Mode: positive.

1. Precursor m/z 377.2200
55.055=11 <C4H7+>
59.050=100 <C3H7O+>
69.070=24 <C5H9+>
71.049=15 <C4H7O+>
81.070=14 <C6H9+>
83.086=16 <C6H11+>
85.065=11 <C5H9O+>
93.070=12 <C7H9+>
95.086=14 <C7H11+>
97.065=15 <C6H9O+>
97.101=29 <C7H13+>
99.044=18 <C5H7O2+>
107.086=23 <C8H11+>
109.065=14 <C7H9O+>
109.101=10 <C8H13+>
115.075=17 <C6H11O2+>
123.081=11
125.096=56 <C8H13O+>
143.071=18 <C7H11O3+>
143.107=16 <C8H15O2+>
151.076=10 <C9H11O2+>
153.091=15 <C9H13O2+>
155.107=13 <C9H15O2+>
171.102=11 <C9H15O3+>
189.112=41 <C9H17O4+>
227.128=25 <C12H19O4+>
245.138=73 <C12H21O5+>
359.209=11 <C18H31O7+ (H2O lost)>
What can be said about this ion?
Tentative composition C18H33O8+. It comes off at 2.6 min.

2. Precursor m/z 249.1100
69.034=1 <C4H5O+>
81.070=1 <C6H9+>
93.070=1 <C7H9+>
95.049=1 <C6H7O+>
95.086=1 <C7H11+>
105.070=1 <C8H9+>
107.086=1 <C8H11+>
109.065=1 <C7H9O+>
109.101=1 <C8H13+>
119.086=1 <C9H11+>
121.065=1 <C8H9O+>
121.101=1 <C9H13+>
123.080=1
131.086=1 <C10H11+>
133.101=1 <C10H13+>
135.081=1 <C9H11O+>
145.101=1 <C11H13+>
149.096=1 <C10H13O+>
159.081=1 <C11H11O+ (CH7NaO3 lost)>
161.096=1 <C11H13O+ (CH5NaO3 lost)>
163.112=1 <C11H15O+ (CH3NaO3 lost)>
189.092=1 <C12H13O2+ (H5NaO2 lost)>
189.127=1
191.107=1 <C12H15O2+ (H3NaO2 lost)>
213.128=1
231.102=1
231.138=1
249.110=100 <C12H18NaO4+ precursor>
Best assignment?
Tentative composition C12H18NaO4+. It comes off at 2.6 min.

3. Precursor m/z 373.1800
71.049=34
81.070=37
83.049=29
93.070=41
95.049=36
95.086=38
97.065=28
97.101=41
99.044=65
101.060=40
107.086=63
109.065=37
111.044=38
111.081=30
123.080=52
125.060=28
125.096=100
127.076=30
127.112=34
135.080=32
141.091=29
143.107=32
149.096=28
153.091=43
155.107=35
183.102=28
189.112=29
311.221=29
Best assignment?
Candidate ion formulas, none certain: C25H25O3+ (score 0.59, explains 100%). If C25H25O3+: assigned ions: 183.102 C10H15O3+, 155.107 C9H15O2+, 153.091 C9H13O2+, 149.096 C10H13O+, 143.107 C8H15O2+, 141.091 C8H13O2+, 135.080 C9H11O+, 127.112 C8H15O+, 127.076 C7H11O2+, 125.096 C8H13O+, 125.060 C7H9O2+, 111.081 C7H11O+, 111.044 C6H7O2+, 109.065 C7H9O+, 107.086 C8H11+, 101.060 C5H9O2+, 99.044 C5H7O2+, 97.101 C7H13+, 97.065 C6H9O+, 95.086 C7H11+, 95.049 C6H7O+, 93.070 C7H9+, 83.049 C5H7O+, 81.070 C6H9+, 71.049 C4H7O+. It comes off at 2.6 min.

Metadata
Species: Homo sapiens
MS platform: Q Exactive
Time: day 2
Extract: ethanol-water (9:1)
Material: oral cavity swab
Method: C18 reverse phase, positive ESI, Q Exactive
